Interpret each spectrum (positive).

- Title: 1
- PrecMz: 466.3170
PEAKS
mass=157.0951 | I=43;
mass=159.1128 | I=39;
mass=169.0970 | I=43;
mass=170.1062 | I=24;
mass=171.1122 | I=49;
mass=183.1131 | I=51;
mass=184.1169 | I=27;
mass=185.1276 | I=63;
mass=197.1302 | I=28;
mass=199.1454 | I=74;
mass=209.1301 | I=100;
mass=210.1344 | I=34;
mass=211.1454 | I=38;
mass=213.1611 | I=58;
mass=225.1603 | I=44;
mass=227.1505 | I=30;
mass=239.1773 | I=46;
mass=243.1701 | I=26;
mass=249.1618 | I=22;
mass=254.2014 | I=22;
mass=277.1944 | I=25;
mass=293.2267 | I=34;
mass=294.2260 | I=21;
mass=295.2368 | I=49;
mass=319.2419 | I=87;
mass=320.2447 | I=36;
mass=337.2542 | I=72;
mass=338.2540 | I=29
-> Ion formula C26H44NO6+; adduct and structure open. Some main peaks are unassigned, so the spectrum may be mixed. Retention time: 3.4 min.

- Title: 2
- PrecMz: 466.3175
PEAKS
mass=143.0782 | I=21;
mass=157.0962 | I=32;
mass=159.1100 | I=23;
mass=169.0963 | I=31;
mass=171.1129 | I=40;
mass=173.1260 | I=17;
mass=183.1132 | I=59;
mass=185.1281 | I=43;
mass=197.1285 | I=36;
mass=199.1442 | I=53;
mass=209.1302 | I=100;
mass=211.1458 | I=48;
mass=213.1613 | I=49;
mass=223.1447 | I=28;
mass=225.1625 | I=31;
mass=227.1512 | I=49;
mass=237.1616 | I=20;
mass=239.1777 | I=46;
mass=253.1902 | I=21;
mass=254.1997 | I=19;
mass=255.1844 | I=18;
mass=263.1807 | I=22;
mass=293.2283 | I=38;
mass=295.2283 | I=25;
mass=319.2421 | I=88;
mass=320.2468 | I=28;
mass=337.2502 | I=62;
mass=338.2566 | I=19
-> Ion formula C26H44NO6+; adduct and structure open. Some main peaks are unassigned, so the spectrum may be mixed. Retention time: 3.5 min.

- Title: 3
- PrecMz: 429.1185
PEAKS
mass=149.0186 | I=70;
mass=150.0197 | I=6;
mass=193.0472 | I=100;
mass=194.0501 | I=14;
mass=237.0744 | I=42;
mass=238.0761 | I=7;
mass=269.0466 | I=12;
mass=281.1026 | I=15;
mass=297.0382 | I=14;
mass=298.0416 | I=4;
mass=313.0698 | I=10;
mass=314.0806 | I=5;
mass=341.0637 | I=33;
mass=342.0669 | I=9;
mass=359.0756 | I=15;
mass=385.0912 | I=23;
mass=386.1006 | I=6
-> Ion formula C22H21O9+; adduct and structure open. Some main peaks are unassigned, so the spectrum may be mixed. Retention time: 4.3 min.

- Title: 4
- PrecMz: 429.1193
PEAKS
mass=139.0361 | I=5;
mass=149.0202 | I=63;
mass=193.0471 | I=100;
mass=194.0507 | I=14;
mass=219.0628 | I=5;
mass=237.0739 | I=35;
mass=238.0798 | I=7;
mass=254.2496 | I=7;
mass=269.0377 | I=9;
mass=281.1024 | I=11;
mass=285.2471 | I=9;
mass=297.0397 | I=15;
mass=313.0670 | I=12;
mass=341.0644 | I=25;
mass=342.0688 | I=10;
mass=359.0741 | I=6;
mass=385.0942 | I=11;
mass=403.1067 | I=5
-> Ion formula C22H21O9+; adduct and structure open. Some main peaks are unassigned, so the spectrum may be mixed. Retention time: 4.3 min.

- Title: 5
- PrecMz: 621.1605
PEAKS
mass=149.0175 | I=89;
mass=150.0226 | I=10;
mass=193.0475 | I=100;
mass=194.0516 | I=17;
mass=219.0638 | I=7 | ann=C12H11O4+;
mass=237.0744 | I=27 | ann=C12H13O5+;
mass=263.0928 | I=6 | ann=C14H15O5+;
mass=297.0424 | I=14 | ann=C9H13O11+;
mass=341.0667 | I=21 | ann=C18H13O7+;
mass=342.0636 | I=7;
mass=343.0802 | I=14 | ann=C18H15O7+;
mass=344.0734 | I=5;
mass=359.0769 | I=11 | ann=C18H15O8+;
mass=369.1008 | I=5;
mass=385.0912 | I=67 | ann=C20H17O8+;
mass=386.0947 | I=15;
mass=387.1076 | I=8 | ann=C20H19O8+;
mass=403.0975 | I=8;
mass=404.0975 | I=5;
mass=411.1029 | I=6 | ann=C29H15O3+;
mass=429.1169 | I=47 | ann=C22H21O9+;
mass=430.1187 | I=17;
mass=533.1106 | I=15 | ann=C28H21O11+ (C4H8O2 lost);
mass=577.1345 | I=32 | ann=C30H25O12+ (C2H4O lost);
mass=578.1360 | I=16;
mass=579.1368 | I=5;
mass=621.1654 | I=14 | ann=C32H29O13+ (precursor)
-> Ion formula probably C32H29O13+. Retention time: 5.1 min.

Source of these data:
Organism or sample type: Pseudoalteromonas
Acquired on: micrOTOF-Q II
Study design: A collection of about 250 Pseudoalteromonas strains from two sources, the Technical University of Denmark and INDICASAT in Panama, was profiled by mass spectrometry. The runs are individual strain extracts with no designed treatment comparison.
Collection: INDICASAT Panama
Study: Large Pseudoalteromonas v1
